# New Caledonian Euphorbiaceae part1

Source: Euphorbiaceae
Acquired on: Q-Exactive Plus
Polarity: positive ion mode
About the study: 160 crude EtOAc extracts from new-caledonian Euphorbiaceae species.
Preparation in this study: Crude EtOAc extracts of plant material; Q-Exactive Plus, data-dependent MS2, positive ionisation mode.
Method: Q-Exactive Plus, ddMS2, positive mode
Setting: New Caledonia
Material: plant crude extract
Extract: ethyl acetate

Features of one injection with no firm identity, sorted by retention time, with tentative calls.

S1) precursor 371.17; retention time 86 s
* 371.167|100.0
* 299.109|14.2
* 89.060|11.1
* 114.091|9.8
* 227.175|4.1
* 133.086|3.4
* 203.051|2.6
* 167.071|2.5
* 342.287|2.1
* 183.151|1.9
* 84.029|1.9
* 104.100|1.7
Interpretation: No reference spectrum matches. No confident formula. Low-mass fragments fit 114.091 C6H12NO+, 89.060 C4H9O2+.

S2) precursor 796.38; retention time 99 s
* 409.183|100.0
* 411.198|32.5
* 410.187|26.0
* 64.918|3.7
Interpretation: Ion formula probably C38H60NaO16+. What was isolated is the M+1 isotope of that ion.

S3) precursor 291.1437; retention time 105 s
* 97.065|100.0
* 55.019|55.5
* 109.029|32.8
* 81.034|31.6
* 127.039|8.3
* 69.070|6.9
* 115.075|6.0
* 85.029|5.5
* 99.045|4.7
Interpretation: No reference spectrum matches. No confident formula. Low-mass fragments fit 127.039 C6H7O3+, 115.075 C6H11O2+, 97.065 C6H9O+, 85.029 C4H5O2+, 81.034 C5H5O+, 69.070 C5H9+, 55.019 C3H3O+.

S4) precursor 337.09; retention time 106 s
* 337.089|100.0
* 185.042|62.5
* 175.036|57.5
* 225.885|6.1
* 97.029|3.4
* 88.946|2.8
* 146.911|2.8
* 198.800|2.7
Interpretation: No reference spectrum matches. No confident formula. Low-mass fragments fit 97.029 C5H5O2+.

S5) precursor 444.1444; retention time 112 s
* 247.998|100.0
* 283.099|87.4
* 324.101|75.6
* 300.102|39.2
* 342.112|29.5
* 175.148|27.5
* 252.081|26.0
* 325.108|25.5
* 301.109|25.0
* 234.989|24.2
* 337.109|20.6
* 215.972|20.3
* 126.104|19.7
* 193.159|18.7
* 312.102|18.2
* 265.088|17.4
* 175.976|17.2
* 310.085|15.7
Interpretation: Likely iron adduct ion: FeC16H35NO7Cl+.

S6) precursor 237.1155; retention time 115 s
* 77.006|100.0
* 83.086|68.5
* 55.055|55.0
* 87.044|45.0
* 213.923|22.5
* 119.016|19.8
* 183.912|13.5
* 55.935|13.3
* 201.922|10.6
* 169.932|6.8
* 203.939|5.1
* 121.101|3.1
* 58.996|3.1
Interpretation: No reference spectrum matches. No confident formula. Low-mass fragments fit 87.044 C4H7O2+, 83.086 C6H11+, 55.055 C4H7+.

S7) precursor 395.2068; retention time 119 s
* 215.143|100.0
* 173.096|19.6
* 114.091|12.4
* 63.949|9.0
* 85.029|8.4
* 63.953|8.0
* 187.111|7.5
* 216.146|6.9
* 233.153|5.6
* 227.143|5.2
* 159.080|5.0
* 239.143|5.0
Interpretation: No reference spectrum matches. No confident formula. Low-mass fragments fit 114.091 C6H12NO+, 85.029 C4H5O2+.

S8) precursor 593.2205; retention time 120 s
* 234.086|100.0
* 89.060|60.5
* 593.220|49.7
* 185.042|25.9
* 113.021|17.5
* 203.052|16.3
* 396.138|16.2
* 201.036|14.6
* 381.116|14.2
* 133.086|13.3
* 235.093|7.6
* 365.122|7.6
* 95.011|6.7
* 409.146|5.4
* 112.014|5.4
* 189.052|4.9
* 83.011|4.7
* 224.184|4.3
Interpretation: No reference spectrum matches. No confident formula. Low-mass fragments fit 89.060 C4H9O2+.

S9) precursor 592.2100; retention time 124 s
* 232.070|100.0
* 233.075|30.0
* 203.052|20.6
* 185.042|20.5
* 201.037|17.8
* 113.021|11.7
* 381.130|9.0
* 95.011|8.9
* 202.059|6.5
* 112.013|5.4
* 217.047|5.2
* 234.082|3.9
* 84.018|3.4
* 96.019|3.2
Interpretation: Ion formula probably C27H36NaO13+. What was isolated is the M+1 isotope of that ion.

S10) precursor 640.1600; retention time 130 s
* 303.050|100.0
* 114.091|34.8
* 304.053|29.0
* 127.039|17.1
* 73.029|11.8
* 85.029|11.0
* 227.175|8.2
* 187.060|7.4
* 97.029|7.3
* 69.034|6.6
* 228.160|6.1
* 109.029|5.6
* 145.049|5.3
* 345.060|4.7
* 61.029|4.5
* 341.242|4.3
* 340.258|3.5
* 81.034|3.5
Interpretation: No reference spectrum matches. No confident formula. Low-mass fragments fit 114.091 C6H12NO+, 109.029 C6H5O2+, 97.029 C5H5O2+, 85.029 C4H5O2+, 73.029 C3H5O2+, 69.034 C4H5O+.

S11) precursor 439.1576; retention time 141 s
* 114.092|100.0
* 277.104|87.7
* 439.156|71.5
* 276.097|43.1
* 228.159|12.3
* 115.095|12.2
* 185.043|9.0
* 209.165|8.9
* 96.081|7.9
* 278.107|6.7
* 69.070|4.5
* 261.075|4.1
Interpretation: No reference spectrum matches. No confident formula. Low-mass fragments fit 114.092 C6H12NO+, 96.081 C6H10N+.

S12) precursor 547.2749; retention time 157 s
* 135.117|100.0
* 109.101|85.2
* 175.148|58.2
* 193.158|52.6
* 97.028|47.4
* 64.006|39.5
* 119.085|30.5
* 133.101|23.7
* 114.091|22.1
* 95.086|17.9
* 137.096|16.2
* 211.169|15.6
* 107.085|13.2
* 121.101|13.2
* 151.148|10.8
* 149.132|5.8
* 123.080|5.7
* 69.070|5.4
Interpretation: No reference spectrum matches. No confident formula. Low-mass fragments fit 151.148 C11H19+, 149.132 C11H17+, 119.085 C9H11+, 109.101 C8H13+, 107.085 C8H11+, 97.028 C5H5O2+, 95.086 C7H11+, 69.070 C5H9+.

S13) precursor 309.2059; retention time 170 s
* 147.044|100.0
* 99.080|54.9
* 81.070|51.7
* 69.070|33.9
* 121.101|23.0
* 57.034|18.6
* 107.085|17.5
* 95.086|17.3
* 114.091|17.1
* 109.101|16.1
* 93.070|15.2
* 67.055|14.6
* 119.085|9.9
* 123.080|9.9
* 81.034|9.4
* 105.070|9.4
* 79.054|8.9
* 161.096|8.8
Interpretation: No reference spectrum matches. No confident formula. Low-mass fragments fit 119.085 C9H11+, 109.101 C8H13+, 107.085 C8H11+, 105.070 C8H9+, 99.080 C6H11O+, 95.086 C7H11+, 93.070 C7H9+, 81.070 C6H9+, 81.034 C5H5O+, 79.054 C6H7+, 69.070 C5H9+, 67.055 C5H7+, 57.034 C3H5O+.

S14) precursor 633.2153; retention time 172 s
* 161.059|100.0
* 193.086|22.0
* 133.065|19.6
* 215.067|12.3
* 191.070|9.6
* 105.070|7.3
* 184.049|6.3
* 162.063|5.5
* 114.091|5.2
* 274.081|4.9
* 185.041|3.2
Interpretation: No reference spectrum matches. No confident formula. Low-mass fragments fit 114.091 C6H12NO+, 105.070 C8H9+.

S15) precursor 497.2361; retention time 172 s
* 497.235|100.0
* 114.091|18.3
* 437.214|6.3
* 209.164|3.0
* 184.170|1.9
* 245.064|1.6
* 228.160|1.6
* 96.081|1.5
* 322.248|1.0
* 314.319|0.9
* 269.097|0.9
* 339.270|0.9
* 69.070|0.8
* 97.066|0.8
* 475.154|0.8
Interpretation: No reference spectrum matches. No confident formula. Low-mass fragments fit 114.091 C6H12NO+, 96.081 C6H10N+.

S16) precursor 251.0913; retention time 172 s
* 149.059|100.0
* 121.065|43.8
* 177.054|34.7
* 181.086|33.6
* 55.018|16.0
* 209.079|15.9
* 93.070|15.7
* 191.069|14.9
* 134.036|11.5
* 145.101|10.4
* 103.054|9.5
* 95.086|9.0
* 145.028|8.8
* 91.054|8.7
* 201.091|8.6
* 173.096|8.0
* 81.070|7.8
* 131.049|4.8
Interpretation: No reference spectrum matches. No confident formula. Low-mass fragments fit 145.101 C11H13+, 103.054 C8H7+, 95.086 C7H11+, 93.070 C7H9+, 91.054 C7H7+, 81.070 C6H9+, 55.018 C3H3O+.

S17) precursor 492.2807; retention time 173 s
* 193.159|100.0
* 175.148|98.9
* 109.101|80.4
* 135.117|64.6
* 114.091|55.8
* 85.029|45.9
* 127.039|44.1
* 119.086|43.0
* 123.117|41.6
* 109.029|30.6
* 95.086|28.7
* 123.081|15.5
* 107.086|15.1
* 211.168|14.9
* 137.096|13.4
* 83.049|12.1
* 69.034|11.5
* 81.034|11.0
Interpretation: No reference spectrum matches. No confident formula. Low-mass fragments fit 123.117 C9H15+, 123.081 C8H11O+, 119.086 C9H11+, 109.101 C8H13+, 109.029 C6H5O2+, 107.086 C8H11+, 95.086 C7H11+, 85.029 C4H5O2+, 83.049 C5H7O+, 81.034 C5H5O+, 69.034 C4H5O+.

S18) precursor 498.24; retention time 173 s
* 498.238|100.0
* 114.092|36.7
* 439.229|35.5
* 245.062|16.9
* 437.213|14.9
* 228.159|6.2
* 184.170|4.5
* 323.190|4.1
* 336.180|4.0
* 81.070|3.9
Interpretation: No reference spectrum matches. No confident formula. Low-mass fragments fit 114.092 C6H12NO+, 81.070 C6H9+.

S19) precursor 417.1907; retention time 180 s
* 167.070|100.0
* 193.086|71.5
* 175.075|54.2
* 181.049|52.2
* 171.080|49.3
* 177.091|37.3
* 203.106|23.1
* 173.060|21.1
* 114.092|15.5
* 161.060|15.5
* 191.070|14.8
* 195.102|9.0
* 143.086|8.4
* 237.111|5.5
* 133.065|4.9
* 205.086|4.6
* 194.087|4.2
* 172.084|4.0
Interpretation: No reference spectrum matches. No confident formula. Low-mass fragments fit 143.086 C11H11+, 114.092 C6H12NO+.

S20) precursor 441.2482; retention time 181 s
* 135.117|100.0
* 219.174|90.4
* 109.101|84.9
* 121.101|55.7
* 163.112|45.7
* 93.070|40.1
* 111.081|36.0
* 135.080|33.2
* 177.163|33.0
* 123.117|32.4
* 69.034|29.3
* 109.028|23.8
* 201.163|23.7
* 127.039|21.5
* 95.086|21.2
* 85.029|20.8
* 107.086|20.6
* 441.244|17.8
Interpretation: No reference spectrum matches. No confident formula. Low-mass fragments fit 123.117 C9H15+, 111.081 C7H11O+, 109.101 C8H13+, 109.028 C6H5O2+, 107.086 C8H11+, 95.086 C7H11+, 93.070 C7H9+, 85.029 C4H5O2+, 69.034 C4H5O+.

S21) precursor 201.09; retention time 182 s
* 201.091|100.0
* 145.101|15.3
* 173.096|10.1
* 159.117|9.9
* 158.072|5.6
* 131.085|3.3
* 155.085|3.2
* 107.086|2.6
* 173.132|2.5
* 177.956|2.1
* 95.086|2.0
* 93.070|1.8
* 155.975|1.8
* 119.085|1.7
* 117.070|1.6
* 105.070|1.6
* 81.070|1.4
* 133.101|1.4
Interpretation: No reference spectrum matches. No confident formula. Low-mass fragments fit 155.085 C12H11+, 145.101 C11H13+, 131.085 C10H11+, 119.085 C9H11+, 117.070 C9H9+, 107.086 C8H11+, 105.070 C8H9+, 95.086 C7H11+, 93.070 C7H9+, 81.070 C6H9+.

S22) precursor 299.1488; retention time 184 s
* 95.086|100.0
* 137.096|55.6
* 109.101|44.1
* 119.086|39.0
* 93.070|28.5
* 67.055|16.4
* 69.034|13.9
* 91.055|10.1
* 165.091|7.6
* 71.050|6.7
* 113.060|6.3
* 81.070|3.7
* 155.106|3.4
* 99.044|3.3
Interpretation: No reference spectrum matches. No confident formula. Low-mass fragments fit 119.086 C9H11+, 109.101 C8H13+, 95.086 C7H11+, 93.070 C7H9+, 91.055 C7H7+, 71.050 C4H7O+, 69.034 C4H5O+, 67.055 C5H7+.

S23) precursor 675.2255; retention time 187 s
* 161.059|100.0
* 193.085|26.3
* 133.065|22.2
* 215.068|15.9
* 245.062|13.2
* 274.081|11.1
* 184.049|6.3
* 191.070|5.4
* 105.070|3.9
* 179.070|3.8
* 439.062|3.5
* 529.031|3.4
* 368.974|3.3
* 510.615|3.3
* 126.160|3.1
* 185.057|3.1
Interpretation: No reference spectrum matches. No confident formula.

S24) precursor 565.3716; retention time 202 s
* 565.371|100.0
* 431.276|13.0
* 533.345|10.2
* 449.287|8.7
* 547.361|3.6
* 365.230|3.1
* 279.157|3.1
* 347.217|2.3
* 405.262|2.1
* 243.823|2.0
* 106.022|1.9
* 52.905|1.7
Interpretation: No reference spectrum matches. No confident formula.

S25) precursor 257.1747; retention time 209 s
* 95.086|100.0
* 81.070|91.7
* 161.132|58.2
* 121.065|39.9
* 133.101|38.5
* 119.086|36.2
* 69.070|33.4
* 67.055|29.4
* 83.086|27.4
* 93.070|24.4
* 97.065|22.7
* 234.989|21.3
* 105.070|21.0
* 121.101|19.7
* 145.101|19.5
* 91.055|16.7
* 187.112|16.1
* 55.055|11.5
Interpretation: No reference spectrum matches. No confident formula. Low-mass fragments fit 97.065 C6H9O+, 95.086 C7H11+, 93.070 C7H9+, 83.086 C6H11+, 81.070 C6H9+, 69.070 C5H9+, 67.055 C5H7+, 55.055 C4H7+.
